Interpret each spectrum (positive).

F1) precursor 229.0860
[229.0849, 100.0] = precursor; [151.0396, 82.7] = C8H7O3+ (loss of C6H6); [105.0326, 24.4] = C7H5O+; [87.0464, 15.9]; [177.1624, 14.9]; [106.0371, 12.4]; [213.2135, 11.2]; [159.0765, 11.0]; [152.9534, 8.8]; [121.8893, 4.9]; [150.9049, 3.2]
Annotation?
[M+H]+ of C14H12O3; best candidate, uncertain: oxybenzone, COc1ccc(C(=O)c2ccccc2)c(O)c1. RT = 7.8 min.
Ranked candidates for C14H12O3 [M+H]+: oxybenzone, COc1ccc(C(=O)c2ccccc2)c(O)c1, p=56% | (2-hydroxy-5-methoxyphenyl)-phenylmethanone, COc1ccc(O)c(C(=O)c2ccccc2)c1, p=6% | (4-hydroxy-3-methoxyphenyl)-phenylmethanone, COc1cc(C(=O)c2ccccc2)ccc1O, p=4% | other, p=34%

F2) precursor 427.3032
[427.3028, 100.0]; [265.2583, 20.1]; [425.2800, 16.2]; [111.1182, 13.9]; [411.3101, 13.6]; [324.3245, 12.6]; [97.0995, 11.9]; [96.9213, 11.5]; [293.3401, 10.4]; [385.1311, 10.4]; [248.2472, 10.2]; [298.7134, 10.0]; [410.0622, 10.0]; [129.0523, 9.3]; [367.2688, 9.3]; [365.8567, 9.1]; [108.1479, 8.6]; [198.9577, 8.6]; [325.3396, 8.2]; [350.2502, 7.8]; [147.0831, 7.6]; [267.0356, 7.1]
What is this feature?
Ion formula probably C22H44NaO6+. Another ion of the same compound would help confirm this. RT = 7.3 min

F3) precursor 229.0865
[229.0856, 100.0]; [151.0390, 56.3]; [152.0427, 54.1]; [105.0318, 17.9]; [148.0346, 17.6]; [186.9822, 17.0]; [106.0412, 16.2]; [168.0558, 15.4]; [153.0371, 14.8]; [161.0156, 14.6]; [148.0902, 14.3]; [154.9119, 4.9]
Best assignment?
[M+H]+ of C14H12O3; best candidate, uncertain: oxybenzone, COc1ccc(C(=O)c2ccccc2)c(O)c1. RT = 7.7 min

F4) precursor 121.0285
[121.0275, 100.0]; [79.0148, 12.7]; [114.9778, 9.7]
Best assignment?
Ion formula probably C7H5O2+. Another ion of the same compound would help confirm this. RT = 7.5 min

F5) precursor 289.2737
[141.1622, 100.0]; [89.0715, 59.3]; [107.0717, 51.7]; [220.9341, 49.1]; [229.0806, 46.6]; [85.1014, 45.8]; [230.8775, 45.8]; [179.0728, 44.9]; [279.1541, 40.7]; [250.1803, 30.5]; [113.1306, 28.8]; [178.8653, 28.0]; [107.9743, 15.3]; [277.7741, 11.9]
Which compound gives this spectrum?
Ion formula probably C17H37O3+. A better scan would help confirm this. RT = 7.0 min

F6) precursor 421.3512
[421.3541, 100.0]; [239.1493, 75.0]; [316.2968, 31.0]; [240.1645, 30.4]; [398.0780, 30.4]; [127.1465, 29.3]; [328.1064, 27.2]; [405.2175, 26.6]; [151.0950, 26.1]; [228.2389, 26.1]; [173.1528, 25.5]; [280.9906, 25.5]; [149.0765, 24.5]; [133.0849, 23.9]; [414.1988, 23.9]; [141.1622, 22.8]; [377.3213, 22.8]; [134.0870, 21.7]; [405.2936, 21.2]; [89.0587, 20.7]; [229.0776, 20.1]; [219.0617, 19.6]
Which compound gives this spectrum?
Ion formula probably C23H49O6+. A better scan would help confirm this. Much of the strong signal is not assigned to this ion. RT = 7.0 min

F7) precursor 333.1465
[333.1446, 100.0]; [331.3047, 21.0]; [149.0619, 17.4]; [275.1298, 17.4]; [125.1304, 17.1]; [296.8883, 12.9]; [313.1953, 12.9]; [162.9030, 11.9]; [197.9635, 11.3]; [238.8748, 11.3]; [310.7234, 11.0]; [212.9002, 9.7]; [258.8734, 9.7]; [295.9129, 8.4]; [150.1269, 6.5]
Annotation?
Ion formula probably C20H22NaO3+. Another ion of the same compound would help confirm this. Much of the strong signal is not assigned to this ion. RT = 7.7 min

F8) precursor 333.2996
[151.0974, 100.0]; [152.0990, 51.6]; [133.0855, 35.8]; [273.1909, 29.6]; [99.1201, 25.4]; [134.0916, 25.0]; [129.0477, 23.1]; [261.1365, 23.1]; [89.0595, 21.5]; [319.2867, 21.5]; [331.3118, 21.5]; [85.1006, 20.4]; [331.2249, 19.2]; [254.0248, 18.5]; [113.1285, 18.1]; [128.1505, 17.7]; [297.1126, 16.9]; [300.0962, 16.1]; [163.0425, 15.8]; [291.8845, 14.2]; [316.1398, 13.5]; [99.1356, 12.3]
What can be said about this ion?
Likely formula C19H40O4 ([M+H]+, ion C19H41O4+). Much of the strong signal is not assigned to this ion. RT = 6.9 min

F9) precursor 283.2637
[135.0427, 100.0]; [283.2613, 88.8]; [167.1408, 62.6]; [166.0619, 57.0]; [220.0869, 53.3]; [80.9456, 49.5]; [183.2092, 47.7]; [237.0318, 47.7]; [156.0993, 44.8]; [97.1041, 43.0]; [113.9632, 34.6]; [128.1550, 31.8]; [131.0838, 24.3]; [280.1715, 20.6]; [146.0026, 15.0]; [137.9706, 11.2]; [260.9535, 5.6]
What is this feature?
Composition C18H35O2+; not identified further. A better scan would help confirm this. Much of the strong signal is not assigned to this ion. RT = 7.0 min

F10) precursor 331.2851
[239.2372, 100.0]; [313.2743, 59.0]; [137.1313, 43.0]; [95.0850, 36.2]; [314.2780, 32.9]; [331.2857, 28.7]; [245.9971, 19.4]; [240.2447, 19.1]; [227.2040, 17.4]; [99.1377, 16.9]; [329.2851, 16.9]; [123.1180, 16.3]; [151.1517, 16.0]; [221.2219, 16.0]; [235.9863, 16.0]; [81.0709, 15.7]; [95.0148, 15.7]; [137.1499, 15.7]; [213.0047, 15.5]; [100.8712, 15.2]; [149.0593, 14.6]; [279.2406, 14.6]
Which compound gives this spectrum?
Composition C19H39O4+; not identified further. Much of the strong signal is not assigned to this ion. RT = 7.5 min

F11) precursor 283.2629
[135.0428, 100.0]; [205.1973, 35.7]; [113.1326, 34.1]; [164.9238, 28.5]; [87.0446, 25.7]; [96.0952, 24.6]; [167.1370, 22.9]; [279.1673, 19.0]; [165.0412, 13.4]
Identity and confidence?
Composition C18H35O2+; not identified further. A better scan would help confirm this. RT = 6.9 min

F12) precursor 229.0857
[229.0862, 100.0] = precursor; [151.0381, 32.4] = C8H7O3+ (loss of C6H6); [105.0336, 17.3] = C7H5O+; [95.9978, 14.9]; [76.0756, 13.8]; [151.1224, 3.2]
Annotation?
Likely formula C14H12O3 ([M+H]+, ion C14H13O3+). Class: Benzene and substituted derivatives. RT = 7.5 min.
Ranked candidates for C14H12O3 [M+H]+: oxybenzone, COc1ccc(C(=O)c2ccccc2)c(O)c1, p=32% | (2-hydroxy-5-methoxyphenyl)-phenylmethanone, COc1ccc(O)c(C(=O)c2ccccc2)c1, p=9% | (2,6-dihydroxy-4-methylphenyl)-phenylmethanone, Cc1cc(O)c(C(=O)c2ccccc2)c(O)c1, p=5% | other, p=54%

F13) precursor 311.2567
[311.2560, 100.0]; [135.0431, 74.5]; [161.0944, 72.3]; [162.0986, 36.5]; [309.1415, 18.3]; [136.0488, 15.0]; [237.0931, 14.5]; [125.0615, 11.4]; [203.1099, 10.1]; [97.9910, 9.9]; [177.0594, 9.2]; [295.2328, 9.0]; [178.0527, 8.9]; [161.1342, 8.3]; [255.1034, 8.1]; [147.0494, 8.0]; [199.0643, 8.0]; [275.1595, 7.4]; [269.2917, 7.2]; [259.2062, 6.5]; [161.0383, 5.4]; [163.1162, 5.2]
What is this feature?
Ion formula probably C17H36NaO3+. Another ion of the same compound would help confirm this. RT = 7.0 min

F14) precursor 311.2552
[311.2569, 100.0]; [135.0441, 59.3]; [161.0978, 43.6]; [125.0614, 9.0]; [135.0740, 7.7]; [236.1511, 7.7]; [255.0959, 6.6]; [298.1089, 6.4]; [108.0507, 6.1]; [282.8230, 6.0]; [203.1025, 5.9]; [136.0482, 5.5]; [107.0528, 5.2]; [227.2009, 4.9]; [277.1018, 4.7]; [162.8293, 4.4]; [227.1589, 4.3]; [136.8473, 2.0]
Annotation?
Ion formula probably C17H36NaO3+. Another ion of the same compound would help confirm this. RT = 7.0 min

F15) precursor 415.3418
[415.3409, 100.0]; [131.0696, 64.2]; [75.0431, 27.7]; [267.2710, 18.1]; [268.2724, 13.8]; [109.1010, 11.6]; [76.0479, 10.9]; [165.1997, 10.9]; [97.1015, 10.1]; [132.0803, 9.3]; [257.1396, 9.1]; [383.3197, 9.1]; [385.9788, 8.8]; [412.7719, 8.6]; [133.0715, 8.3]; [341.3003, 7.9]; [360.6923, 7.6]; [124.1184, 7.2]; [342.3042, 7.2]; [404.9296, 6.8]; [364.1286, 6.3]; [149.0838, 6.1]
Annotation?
Ion formula probably C24H47O5+. Another ion of the same compound would help confirm this. RT = 7.8 min

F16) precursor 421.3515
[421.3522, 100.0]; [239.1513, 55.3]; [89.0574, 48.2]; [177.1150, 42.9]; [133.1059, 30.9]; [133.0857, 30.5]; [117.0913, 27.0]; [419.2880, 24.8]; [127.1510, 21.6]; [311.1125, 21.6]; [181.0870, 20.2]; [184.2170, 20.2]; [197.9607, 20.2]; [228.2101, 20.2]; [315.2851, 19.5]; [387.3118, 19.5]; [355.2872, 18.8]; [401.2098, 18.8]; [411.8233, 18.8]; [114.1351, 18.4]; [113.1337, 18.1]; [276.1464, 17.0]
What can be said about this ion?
Likely formula C23H48O6 ([M+H]+, ion C23H49O6+). Much of the strong signal is not assigned to this ion. RT = 7.0 min

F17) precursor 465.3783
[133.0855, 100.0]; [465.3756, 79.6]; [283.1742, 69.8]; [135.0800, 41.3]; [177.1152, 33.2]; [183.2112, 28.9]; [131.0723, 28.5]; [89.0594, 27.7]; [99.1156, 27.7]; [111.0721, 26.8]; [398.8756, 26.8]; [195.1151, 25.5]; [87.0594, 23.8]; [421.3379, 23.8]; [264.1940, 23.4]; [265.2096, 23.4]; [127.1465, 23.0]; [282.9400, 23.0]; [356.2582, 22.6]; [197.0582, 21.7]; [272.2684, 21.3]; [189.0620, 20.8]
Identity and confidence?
Ion formula probably C25H53O7+. Much of the strong signal is not assigned to this ion. RT = 7.0 min

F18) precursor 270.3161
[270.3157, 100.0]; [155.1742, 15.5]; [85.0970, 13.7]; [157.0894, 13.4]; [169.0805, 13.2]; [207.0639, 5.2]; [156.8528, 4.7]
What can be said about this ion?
Ion formula probably C18H40N+. RT = 6.9 min

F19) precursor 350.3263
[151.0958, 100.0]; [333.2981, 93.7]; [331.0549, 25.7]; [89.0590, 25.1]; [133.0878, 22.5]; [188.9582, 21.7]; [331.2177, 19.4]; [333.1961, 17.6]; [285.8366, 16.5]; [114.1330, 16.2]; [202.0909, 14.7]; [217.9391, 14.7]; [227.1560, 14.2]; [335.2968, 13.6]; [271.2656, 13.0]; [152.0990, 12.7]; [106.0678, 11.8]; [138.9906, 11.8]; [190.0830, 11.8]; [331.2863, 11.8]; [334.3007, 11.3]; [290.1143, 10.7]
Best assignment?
Tentatively 2-[2-(2-tridecoxyethoxy)ethoxy]ethanol, CCCCCCCCCCCCCOCCOCCOCCO or a related isomer (C19H40O4, [M+NH4]+). RT = 7.0 min

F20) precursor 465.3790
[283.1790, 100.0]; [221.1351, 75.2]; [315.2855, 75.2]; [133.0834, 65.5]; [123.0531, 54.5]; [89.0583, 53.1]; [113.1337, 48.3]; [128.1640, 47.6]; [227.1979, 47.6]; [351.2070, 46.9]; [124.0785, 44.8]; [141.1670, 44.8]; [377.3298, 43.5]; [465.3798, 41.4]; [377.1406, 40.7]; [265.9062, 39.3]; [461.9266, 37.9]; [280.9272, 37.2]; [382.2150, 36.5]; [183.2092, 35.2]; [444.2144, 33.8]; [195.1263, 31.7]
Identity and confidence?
Ion formula probably C25H53O7+. Much of the strong signal is not assigned to this ion. RT = 7.0 min

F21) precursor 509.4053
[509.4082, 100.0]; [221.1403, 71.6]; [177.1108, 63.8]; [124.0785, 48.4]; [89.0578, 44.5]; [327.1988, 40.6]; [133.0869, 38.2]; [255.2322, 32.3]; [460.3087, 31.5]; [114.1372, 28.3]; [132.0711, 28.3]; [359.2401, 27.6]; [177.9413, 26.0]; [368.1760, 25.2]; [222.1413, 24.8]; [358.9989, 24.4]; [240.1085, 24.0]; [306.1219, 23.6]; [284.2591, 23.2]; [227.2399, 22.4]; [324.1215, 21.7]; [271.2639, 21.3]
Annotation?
Ion formula probably C27H57O8+. Much of the strong signal is not assigned to this ion. RT = 7.0 min

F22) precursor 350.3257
[333.3002, 100.0] = C19H41O4+ (loss of NH3); [151.0970, 80.4] = C6H15O4+; [99.1186, 21.1]; [311.2617, 18.1]; [83.0862, 17.9] = C6H11+; [334.3046, 15.9]; [127.1522, 15.3]; [158.8033, 13.6]; [133.0875, 12.7]; [333.3413, 12.7]; [183.2153, 11.9]; [85.1007, 11.6] = C6H13+; [184.2142, 11.4]; [113.1370, 10.3]; [179.1100, 9.9]; [285.0373, 9.5]; [249.0496, 9.3]; [337.7001, 8.6]; [240.0099, 8.2]; [322.0632, 7.8]; [248.1751, 7.5]; [303.0548, 6.9]
Annotation?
Likely 2-[2-(2-tridecoxyethoxy)ethoxy]ethanol, CCCCCCCCCCCCCOCCOCCOCCO or a close isomer (C19H40O4, [M+NH4]+). RT = 7.0 min.
Ranked candidates for C19H40O4 [M+NH4]+: 2-[2-(2-tridecoxyethoxy)ethoxy]ethanol, CCCCCCCCCCCCCOCCOCCOCCO, p=72% | other, p=28%

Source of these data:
Source given for the study: Homo sapiens
Instrument: maXis
Material: personal beauty product
Method: UPLC-Q-TOF maXis positive mode
Study: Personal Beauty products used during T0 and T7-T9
